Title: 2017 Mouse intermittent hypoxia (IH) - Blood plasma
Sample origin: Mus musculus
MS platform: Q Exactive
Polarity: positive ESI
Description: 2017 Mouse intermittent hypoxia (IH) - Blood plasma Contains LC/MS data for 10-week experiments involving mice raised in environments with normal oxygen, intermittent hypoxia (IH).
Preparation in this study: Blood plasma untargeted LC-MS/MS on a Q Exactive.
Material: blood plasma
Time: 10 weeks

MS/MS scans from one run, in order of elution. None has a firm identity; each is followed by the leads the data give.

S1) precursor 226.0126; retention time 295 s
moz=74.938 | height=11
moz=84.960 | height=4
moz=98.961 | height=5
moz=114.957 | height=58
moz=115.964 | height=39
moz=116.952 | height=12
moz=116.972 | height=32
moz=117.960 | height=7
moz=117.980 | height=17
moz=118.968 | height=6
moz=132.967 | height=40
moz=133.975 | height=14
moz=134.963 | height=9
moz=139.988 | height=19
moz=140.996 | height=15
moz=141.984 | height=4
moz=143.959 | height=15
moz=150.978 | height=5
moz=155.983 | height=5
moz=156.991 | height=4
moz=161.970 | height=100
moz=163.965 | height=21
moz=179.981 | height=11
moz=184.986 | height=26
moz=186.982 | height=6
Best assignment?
Likely inorganic or metal-containing ion. (p = 0.80)

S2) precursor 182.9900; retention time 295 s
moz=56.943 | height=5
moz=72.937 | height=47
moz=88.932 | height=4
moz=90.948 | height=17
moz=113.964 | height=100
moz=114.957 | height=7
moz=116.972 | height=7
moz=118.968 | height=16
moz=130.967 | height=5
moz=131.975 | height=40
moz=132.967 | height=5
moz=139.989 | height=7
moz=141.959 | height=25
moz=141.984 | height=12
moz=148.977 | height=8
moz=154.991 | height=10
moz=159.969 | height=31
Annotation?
Likely inorganic or metal-containing ion. (p = 0.80)

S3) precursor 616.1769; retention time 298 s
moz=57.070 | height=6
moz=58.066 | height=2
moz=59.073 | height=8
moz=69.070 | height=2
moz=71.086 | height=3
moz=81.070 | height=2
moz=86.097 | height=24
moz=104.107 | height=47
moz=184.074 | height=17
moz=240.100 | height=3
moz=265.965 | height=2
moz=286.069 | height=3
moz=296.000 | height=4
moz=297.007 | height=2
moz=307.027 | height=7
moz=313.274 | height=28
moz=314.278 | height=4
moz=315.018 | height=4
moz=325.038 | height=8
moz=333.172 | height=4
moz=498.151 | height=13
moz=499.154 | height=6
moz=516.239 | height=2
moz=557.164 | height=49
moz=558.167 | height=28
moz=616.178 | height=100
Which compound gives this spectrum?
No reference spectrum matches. No formula scored well. Low-mass fragments fit 104.107 C5H14NO+, 86.097 C5H12N+, 71.086 C5H11+, 57.070 C4H9+.

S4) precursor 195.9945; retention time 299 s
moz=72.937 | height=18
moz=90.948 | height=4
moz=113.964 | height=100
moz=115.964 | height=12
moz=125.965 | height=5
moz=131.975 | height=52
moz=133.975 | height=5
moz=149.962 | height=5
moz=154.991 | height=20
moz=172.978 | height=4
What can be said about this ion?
Likely inorganic or metal-containing ion. (p = 0.80)

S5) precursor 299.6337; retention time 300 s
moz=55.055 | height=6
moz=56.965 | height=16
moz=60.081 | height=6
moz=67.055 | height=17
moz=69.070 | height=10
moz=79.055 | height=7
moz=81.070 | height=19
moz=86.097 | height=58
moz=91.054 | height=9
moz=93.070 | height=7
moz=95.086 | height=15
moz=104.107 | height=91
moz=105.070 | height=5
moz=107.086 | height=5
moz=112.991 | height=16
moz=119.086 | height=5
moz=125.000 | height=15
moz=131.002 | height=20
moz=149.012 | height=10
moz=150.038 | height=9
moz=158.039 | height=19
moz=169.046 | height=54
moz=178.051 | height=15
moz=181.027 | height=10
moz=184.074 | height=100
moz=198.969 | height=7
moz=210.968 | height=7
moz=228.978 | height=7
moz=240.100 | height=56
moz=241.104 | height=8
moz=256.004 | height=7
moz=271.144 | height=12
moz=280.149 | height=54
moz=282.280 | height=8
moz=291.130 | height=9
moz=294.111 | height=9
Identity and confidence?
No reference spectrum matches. No formula scored well. Low-mass fragments fit 95.086 C7H11+, 93.070 C7H9+, 91.054 C7H7+, 86.097 C5H12N+, 81.070 C6H9+, 79.055 C6H7+, 69.070 C5H9+, 67.055 C5H7+, 60.081 C3H10N+, 55.055 C4H7+.

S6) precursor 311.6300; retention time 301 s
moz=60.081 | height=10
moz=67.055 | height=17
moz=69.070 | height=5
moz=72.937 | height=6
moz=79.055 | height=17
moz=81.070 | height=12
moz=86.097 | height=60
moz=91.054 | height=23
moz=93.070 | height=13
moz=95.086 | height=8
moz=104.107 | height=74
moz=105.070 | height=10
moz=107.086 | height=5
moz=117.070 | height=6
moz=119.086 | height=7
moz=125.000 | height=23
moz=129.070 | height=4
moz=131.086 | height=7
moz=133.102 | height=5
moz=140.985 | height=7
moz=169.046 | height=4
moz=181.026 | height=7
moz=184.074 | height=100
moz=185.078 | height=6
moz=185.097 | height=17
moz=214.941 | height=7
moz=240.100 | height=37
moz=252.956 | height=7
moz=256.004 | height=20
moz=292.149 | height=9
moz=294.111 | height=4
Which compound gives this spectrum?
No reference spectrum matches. No formula scored well. Low-mass fragments fit 107.086 C8H11+, 105.070 C8H9+, 104.107 C5H14NO+, 95.086 C7H11+, 93.070 C7H9+, 91.054 C7H7+, 86.097 C5H12N+, 81.070 C6H9+, 79.055 C6H7+, 69.070 C5H9+, 67.055 C5H7+, 60.081 C3H10N+.

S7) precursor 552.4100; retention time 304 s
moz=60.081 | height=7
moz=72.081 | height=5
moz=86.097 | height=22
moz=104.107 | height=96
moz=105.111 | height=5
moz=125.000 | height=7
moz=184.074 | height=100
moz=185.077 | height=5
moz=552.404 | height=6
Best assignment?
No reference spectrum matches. No formula scored well. Low-mass fragments fit 104.107 C5H14NO+, 86.097 C5H12N+, 60.081 C3H10N+.

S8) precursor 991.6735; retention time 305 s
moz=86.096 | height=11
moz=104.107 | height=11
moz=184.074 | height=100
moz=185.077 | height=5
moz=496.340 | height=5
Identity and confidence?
Tentative composition C48H101N2O14P2+. (p = 0.73).
Peak assignments: 86.096 C5H12N+ | 104.107 C5H14NO+ | 184.074 C5H15NO4P+ | 496.340 C24H51NO7P+

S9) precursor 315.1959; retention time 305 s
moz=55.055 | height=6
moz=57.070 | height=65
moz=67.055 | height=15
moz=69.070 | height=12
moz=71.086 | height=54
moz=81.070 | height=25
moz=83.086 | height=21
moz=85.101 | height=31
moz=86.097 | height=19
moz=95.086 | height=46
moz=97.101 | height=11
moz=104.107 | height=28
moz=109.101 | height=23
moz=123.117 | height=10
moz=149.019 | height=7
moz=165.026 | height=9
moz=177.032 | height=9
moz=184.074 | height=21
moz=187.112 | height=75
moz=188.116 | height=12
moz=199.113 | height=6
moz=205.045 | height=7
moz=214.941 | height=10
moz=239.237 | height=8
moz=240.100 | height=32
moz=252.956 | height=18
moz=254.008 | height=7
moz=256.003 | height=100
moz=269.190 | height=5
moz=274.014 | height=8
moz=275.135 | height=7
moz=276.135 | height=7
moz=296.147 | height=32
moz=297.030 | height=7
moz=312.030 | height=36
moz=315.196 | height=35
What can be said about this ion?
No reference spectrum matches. No formula scored well. Low-mass fragments fit 123.117 C9H15+, 109.101 C8H13+, 104.107 C5H14NO+, 97.101 C7H13+, 95.086 C7H11+, 86.097 C5H12N+, 85.101 C6H13+, 83.086 C6H11+, 81.070 C6H9+, 71.086 C5H11+, 69.070 C5H9+, 67.055 C5H7+, 57.070 C4H9+, 55.055 C4H7+.

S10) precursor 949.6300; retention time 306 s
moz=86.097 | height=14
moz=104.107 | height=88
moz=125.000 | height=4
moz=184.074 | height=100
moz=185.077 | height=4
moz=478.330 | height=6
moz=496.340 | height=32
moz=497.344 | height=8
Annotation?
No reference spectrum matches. No formula scored well. Low-mass fragments fit 104.107 C5H14NO+, 86.097 C5H12N+.

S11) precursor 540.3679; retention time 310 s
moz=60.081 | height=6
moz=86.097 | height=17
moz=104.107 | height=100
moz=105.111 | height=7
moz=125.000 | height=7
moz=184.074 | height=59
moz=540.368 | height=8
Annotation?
Likely formula C26H54NO8P ([M+H]+, ion C26H55NO8P+). Likely class: Glycerophospholipids. (p = 0.94).
Peak assignments: 60.081 C3H10N+ | 86.097 C5H12N+ | 104.107 C5H14NO+ | 125.000 C2H6O4P+ | 184.074 C5H15NO4P+ | 540.368 C26H55NO8P+ precursor

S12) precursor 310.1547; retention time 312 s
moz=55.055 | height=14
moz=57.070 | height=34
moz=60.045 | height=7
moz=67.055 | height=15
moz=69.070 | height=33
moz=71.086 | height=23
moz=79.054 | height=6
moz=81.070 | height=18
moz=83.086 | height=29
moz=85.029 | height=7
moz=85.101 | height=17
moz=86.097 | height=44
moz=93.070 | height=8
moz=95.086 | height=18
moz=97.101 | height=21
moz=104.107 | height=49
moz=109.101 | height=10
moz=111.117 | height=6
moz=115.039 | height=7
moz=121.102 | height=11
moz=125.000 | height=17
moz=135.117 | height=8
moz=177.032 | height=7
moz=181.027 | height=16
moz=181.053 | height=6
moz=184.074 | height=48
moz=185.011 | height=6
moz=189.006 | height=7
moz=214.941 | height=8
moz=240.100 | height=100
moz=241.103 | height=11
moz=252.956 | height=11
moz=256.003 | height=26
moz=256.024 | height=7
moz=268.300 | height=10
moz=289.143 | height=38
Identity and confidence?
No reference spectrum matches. No formula scored well. Low-mass fragments fit 135.117 C10H15+, 121.102 C9H13+, 115.039 C5H7O3+, 111.117 C8H15+, 109.101 C8H13+, 104.107 C5H14NO+, 97.101 C7H13+, 95.086 C7H11+, 93.070 C7H9+, 86.097 C5H12N+, 85.101 C6H13+, 85.029 C4H5O2+, 83.086 C6H11+, 81.070 C6H9+, 79.054 C6H7+, 71.086 C5H11+, 69.070 C5H9+, 67.055 C5H7+, 60.045 C2H6NO+, 57.070 C4H9+, 55.055 C4H7+.

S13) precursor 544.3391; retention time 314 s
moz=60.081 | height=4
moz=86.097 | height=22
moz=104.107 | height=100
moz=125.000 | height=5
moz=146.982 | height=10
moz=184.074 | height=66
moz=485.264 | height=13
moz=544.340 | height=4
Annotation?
A weak lead: LPC 20:4, C28H50NO7P, [M+H]+. (p = 0.61).
Peak assignments: 60.081 C3H10N+ | 86.097 C5H12N+ | 104.107 C5H14NO+ | 125.000 C2H6O4P+ | 184.074 C5H15NO4P+ | 544.340 C28H51NO7P+ precursor

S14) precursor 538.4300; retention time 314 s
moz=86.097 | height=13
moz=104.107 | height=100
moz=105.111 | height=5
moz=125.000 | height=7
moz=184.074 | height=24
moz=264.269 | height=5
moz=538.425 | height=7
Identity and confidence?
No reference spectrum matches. No formula scored well. Low-mass fragments fit 104.107 C5H14NO+, 86.097 C5H12N+.

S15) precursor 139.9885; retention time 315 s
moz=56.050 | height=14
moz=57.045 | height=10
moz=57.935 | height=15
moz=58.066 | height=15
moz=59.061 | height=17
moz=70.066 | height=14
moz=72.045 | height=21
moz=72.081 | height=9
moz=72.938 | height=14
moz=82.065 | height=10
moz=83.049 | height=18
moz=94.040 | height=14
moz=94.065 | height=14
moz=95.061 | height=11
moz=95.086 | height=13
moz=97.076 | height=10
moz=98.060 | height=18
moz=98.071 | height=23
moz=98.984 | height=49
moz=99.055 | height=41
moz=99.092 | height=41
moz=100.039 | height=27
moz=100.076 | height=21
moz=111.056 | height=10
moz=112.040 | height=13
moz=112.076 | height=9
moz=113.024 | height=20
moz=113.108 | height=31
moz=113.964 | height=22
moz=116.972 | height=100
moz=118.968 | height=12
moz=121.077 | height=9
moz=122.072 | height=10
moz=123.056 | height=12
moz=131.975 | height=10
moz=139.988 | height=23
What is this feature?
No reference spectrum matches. No formula scored well.

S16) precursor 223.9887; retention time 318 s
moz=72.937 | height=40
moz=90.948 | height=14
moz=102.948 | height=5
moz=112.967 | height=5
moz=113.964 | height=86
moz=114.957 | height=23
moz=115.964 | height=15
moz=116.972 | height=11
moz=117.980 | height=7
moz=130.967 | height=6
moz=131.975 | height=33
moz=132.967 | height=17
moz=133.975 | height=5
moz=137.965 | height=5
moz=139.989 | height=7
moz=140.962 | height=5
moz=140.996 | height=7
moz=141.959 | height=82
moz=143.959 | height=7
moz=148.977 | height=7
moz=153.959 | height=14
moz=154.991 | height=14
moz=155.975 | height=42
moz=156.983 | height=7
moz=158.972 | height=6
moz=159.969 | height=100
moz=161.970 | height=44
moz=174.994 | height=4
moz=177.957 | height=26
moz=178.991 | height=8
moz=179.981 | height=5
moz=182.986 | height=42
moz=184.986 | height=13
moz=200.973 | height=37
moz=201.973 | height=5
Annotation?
Likely inorganic or metal-containing ion. (p = 0.80)
